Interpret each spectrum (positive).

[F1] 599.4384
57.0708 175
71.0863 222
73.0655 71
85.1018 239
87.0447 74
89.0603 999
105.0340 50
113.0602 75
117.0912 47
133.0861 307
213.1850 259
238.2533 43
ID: [M+H]+ of C30H62O11; a weak lead is CCCCCCCCCCOCCOCCOCCOCCOCCOCCOCCOCCOCCOCCO or something close to it. Likely class: Organooxygen compounds. RT = 16.0 min.
Structure candidates for C30H62O11 [M+H]+, most likely first: CCCCCCCCCCOCCOCCOCCOCCOCCOCCOCCOCCOCCOCCO, p=0.58; CCCCCCC(CCC)OCCOCCOCCOCCOCCOCCOCCOCCOCCOCCO, p=0.03; none of these, p=0.39
Assigned peaks: 57.0708: C4H9+; 71.0863: C5H11+; 73.0655: C4H9O+; 85.1018: C6H13+; 87.0447: C4H7O2+; 89.0603: C4H9O2+; 105.0340: C7H5O+; 113.0602: C6H9O2+; 117.0912: C6H13O2+; 213.1850: C13H25O2+

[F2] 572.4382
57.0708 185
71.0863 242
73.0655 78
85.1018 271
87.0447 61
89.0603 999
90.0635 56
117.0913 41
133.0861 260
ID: [M+NH4]+ of C28H58O10; a weak lead is CCCCCCCCCCOCCOCCOCCOCCOCCOCCOCCOCCOCCO or something close to it. Likely class: Organooxygen compounds. RT = 16.1 min.
Structure candidates for C28H58O10 [M+NH4]+, most likely first: CCCCCCCCCCOCCOCCOCCOCCOCCOCCOCCOCCOCCO, p=0.53; CC(C)CCCCCCCOCCOCCOCCOCCOCCOCCOCCOCCOCCO, p=0.04; none of these, p=0.43
Assigned peaks: 57.0708: C4H9+; 71.0863: C5H11+; 73.0655: C4H9O+; 85.1018: C6H13+; 87.0447: C4H7O2+; 89.0603: C4H9O2+; 117.0913: C6H13O2+

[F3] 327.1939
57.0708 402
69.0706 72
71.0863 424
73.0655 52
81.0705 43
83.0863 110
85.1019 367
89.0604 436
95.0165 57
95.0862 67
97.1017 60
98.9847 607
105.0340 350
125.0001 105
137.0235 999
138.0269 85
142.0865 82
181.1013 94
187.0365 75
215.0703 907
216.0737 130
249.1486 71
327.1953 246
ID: Low-mass fragments fit 97.1017 C7H13+, 95.0862 C7H11+, 89.0604 C4H9O2+, 85.1019 C6H13+, 83.0863 C6H11+, 73.0655 C4H9O+, 71.0863 C5H11+, 69.0706 C5H9+, 57.0708 C4H9+. Possible markers: 89.0604 (polyethylene glycol unit). RT = 16.1 min

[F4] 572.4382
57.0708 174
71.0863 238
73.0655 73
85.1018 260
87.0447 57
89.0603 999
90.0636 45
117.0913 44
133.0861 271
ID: [M+NH4]+ of C28H58O10; a weak lead is CCCCCCCCCCOCCOCCOCCOCCOCCOCCOCCOCCOCCO or something close to it. Likely class: Organooxygen compounds. RT = 16.1 min.
Structure candidates for C28H58O10 [M+NH4]+, most likely first: CCCCCCCCCCOCCOCCOCCOCCOCCOCCOCCOCCOCCO, p=0.54; CC(C)CCCCCCCOCCOCCOCCOCCOCCOCCOCCOCCOCCO, p=0.04; none of these, p=0.42
Assigned peaks: 57.0708: C4H9+; 71.0863: C5H11+; 73.0655: C4H9O+; 85.1018: C6H13+; 87.0447: C4H7O2+; 89.0603: C4H9O2+; 117.0913: C6H13O2+

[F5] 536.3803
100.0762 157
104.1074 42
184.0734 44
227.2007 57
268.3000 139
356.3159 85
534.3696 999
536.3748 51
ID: Best ion formula, uncertain: C27H54NO9+. This scan alone may not settle the call. Some main peaks are unassigned, so the spectrum may be mixed. RT = 16.1 min

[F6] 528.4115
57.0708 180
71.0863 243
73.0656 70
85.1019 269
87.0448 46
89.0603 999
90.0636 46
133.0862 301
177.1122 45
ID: [M+NH4]+ of C26H54O9; a weak lead is CCCCCCCCCCOCCOCCOCCOCCOCCOCCOCCOCCO or something close to it. Likely class: Organooxygen compounds. RT = 16.1 min.
Structure candidates for C26H54O9 [M+NH4]+, most likely first: CCCCCCCCCCOCCOCCOCCOCCOCCOCCOCCOCCO, p=0.52; none of these, p=0.48
Assigned peaks: 57.0708: C4H9+; 71.0863: C5H11+; 73.0656: C4H9O+; 85.1019: C6H13+; 87.0448: C4H7O2+; 89.0603: C4H9O2+; 177.1122: C8H17O4+

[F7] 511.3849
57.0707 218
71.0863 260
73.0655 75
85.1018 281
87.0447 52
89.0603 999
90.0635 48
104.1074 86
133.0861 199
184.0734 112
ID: [M+H]+ of C26H54O9; a weak lead is CCCCCCCCCCOCCOCCOCCOCCOCCOCCOCCOCCO or something close to it. RT = 16.1 min.
Structure candidates for C26H54O9 [M+H]+, most likely first: CCCCCCCCCCOCCOCCOCCOCCOCCOCCOCCOCCO, p=0.64; none of these, p=0.36
Assigned peaks: 57.0707: C4H9+; 71.0863: C5H11+; 73.0655: C4H9O+; 85.1018: C6H13+; 87.0447: C4H7O2+; 89.0603: C4H9O2+; 184.0734: C9H12O4+•

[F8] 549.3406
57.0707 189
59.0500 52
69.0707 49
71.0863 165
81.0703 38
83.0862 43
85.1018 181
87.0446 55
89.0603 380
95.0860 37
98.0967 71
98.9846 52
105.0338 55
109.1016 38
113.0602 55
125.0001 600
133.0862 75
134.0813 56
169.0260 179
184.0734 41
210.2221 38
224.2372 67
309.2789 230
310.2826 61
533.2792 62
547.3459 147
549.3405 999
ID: [M+K]+ of C26H54O9; a weak lead is CCCCCCCCCCOCCOCCOCCOCCOCCOCCOCCOCCO or something close to it. Likely class: Organooxygen compounds. Another ion of the same compound would help confirm this. RT = 16.1 min.
Assigned peaks: 57.0707: C4H9+; 59.0500: C3H7O+; 69.0707: C5H9+; 71.0863: C5H11+; 81.0703: C6H9+; 83.0862: C6H11+; 85.1018: C6H13+; 87.0446: C4H7O2+; 89.0603: C4H9O2+; 95.0860: C7H11+; 98.9846: C2H4KO2+; 105.0338: C7H5O+; 109.1016: C8H13+; 113.0602: C6H9O2+; 125.0001: C4H6KO2+; 169.0260: C6H10KO3+; 549.3405: C26H54KO9+ (precursor)

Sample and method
Species: Theonella swinhoei
Mass spectrometer: Q Exactive
Strain: yellow chemotype
Project: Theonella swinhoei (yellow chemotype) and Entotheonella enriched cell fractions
